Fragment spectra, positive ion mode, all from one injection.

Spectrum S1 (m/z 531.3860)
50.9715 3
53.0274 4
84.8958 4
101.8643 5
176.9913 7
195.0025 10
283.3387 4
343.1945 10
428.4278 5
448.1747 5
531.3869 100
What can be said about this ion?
Tentative composition C27H56NaO8+. This ion alone may not settle the call. It comes off at 441 s.

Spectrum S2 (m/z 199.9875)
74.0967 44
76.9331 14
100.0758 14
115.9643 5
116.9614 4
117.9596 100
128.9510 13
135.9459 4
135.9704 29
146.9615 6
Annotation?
Likely inorganic or metal-containing ion. It comes off at 444 s.

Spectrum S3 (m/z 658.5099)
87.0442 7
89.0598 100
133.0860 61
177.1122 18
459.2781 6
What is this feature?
C33H72NO11+; most likely C33H68O11 as [M+NH4]+. No structure assigned. It comes off at 435 s.
Annotated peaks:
- 87.0442 = C4H7O2+
- 89.0598 = C4H9O2+
- 133.0860 = C6H13O3+
- 177.1122 = C8H17O4+
Possible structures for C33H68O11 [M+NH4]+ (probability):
- C13-Alcohol-10-ethoxylate, CCCCCCCCCCCCCOCCOCCOCCOCCOCCOCCOCCOCCOCCOCCO: 23%
- CCCCCCCCCCCC(C)OCCOCCOCCOCCOCCOCCOCCOCCOCCOCCO: 20%
- CC(C)CCCCCCCCCCOCCOCCOCCOCCOCCOCCOCCOCCOCCOCCO: 5%
- not listed: 52%

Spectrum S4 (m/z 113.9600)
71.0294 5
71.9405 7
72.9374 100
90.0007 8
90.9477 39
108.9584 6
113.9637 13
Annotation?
Likely inorganic or metal-containing ion. It comes off at 445 s.

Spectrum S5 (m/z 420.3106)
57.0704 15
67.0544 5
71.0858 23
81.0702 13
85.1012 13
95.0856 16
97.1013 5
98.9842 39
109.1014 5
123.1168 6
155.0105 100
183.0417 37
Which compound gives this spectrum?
Composition C25H42NO4+; not identified further. A better scan would help confirm this. Much of the strong signal is not assigned to this ion. It comes off at 438 s.

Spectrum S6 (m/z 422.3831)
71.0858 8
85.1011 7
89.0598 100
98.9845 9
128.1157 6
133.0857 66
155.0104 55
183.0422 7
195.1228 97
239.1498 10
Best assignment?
Tentatively 2-[2-[2-(2-pentadecoxyethoxy)ethoxy]ethoxy]ethanol, CCCCCCCCCCCCCCCOCCOCCOCCOCCO or a related isomer (C23H48O5, [M+NH4]+). It comes off at 445 s.
Annotated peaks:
- 71.0858 = C5H11+
- 85.1011 = C6H13+
- 195.1228 = C8H19O5+
Possible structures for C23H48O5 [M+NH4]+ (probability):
- 2-[2-[2-(2-pentadecoxyethoxy)ethoxy]ethoxy]ethanol, CCCCCCCCCCCCCCCOCCOCCOCCOCCO: 69%
- not listed: 31%

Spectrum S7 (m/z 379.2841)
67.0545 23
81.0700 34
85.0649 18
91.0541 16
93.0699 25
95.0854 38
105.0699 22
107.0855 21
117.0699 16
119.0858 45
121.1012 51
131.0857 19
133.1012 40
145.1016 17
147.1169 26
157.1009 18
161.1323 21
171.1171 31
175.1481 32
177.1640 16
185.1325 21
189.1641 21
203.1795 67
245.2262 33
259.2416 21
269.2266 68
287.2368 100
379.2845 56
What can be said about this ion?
C23H39O4+; most likely C23H38O4 as [M+H]+. No structure assigned. It comes off at 437 s.
Annotated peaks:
- 67.0545 = C5H7+
- 81.0700 = C6H9+
- 85.0649 = C5H9O+
- 91.0541 = C7H7+
- 93.0699 = C7H9+
- 95.0854 = C7H11+
- 105.0699 = C8H9+
- 107.0855 = C8H11+
- 117.0699 = C9H9+
- 119.0858 = C9H11+
- 121.1012 = C9H13+
- 131.0857 = C10H11+
- 133.1012 = C10H13+
- 145.1016 = C11H13+
- 147.1169 = C11H15+
- 157.1009 = C12H13+
- 161.1323 = C12H17+
- 171.1171 = C13H15+
- 175.1481 = C13H19+
- 177.1640 = C13H21+
- 185.1325 = C14H17+
- 189.1641 = C14H21+
- 203.1795 = C15H23+
- 245.2262 = C18H29+
- 259.2416 = C19H31+
- 269.2266 = C20H29+
- 287.2368 = C20H31O+ loss of C3H8O3
- 379.2845 = C23H39O4+ (precursor)

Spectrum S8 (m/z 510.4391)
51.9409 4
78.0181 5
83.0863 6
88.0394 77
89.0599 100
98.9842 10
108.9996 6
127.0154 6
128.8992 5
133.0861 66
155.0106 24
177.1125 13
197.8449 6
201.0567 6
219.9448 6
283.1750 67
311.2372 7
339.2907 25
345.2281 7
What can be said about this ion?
By mass alone: 133.0861 C6H13O3+, 89.0599 C4H9O2+, 88.0394 C3H6NO2+. Often a marker: 133.0861 (polyethylene glycol unit), 89.0599 (polyethylene glycol unit); isomers are possible. It comes off at 442 s.

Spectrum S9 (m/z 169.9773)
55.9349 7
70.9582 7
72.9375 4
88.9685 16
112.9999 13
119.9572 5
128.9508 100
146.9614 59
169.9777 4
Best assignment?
Likely inorganic or metal-containing ion. It comes off at 439 s.

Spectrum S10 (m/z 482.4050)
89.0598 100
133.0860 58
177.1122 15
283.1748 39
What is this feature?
C25H56NO7+; most likely C25H52O7 as [M+NH4]+. No structure assigned. Class: Organooxygen compounds. It comes off at 441 s.
Annotated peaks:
- 283.1748 = C12H27O7+
Possible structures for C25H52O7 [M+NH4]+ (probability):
- CCCCCCCCCCCCCOCCOCCOCCOCCOCCOCCO: 27%
- CCCCCCCCCCCC(C)OCCOCCOCCOCCOCCOCCO (in silico): 8%
- not listed: 65%

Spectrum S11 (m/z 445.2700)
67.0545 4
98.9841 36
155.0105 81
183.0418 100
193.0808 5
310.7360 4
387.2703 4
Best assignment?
Formula candidates: C23H42O6P+ (score 0.31, explains 82%); C21H43NaO6P+ (score 0.22, explains 88%). It comes off at 440 s.

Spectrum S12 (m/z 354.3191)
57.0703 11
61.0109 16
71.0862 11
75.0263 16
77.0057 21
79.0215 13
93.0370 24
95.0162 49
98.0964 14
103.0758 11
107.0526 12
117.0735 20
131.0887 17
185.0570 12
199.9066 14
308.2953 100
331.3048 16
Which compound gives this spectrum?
By mass alone: 103.0758 C5H11O2+, 98.0964 C6H12N+, 71.0862 C5H11+, 57.0703 C4H9+. It comes off at 436 s.

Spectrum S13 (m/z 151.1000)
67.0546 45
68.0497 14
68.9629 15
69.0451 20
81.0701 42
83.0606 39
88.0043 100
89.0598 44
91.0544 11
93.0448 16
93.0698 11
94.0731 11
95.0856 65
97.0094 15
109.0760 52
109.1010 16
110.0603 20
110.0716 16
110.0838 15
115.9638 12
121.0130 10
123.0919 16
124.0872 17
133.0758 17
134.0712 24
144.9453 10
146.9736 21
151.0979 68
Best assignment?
By mass alone: 124.0872 C6H10N3+, 123.0919 C7H11N2+, 110.0716 C5H8N3+, 110.0603 C6H8NO+, 109.1010 C8H13+, 95.0856 C7H11+, 93.0698 C7H9+, 91.0544 C7H7+, 83.0606 C4H7N2+, 81.0701 C6H9+, 69.0451 C3H5N2+, 68.0497 C4H6N+. Often a marker: 110.0716 (histidine immonium); isomers are possible. It comes off at 443 s.

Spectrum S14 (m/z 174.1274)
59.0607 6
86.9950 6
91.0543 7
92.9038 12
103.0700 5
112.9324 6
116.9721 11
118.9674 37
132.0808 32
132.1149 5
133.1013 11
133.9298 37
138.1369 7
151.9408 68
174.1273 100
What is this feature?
Tentative composition C12H16N+. A better scan would help confirm this. It comes off at 436 s.

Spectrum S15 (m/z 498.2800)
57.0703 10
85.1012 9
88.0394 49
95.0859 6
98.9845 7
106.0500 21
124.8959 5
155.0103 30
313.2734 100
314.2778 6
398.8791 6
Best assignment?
Tentatively the lipid LPS 16:0 (C22H44NO9P, [M+H]+). It comes off at 442 s.
Annotated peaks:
- 57.0703 = C4H9+
- 85.1012 = C6H13+
- 88.0394 = C3H6NO2+
- 95.0859 = C7H11+
- 98.9845 = H4O4P+
- 106.0500 = C3H8NO3+
- 155.0103 = C3H8O5P+
- 313.2734 = C19H37O3+

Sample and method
Sample origin: Mus musculus
Instrument: Q Exactive
Preparation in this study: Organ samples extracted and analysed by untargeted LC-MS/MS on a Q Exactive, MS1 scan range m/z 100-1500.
Sample: sex: female; material: lung
Project: ABX 3D Mouse Plates 22-28
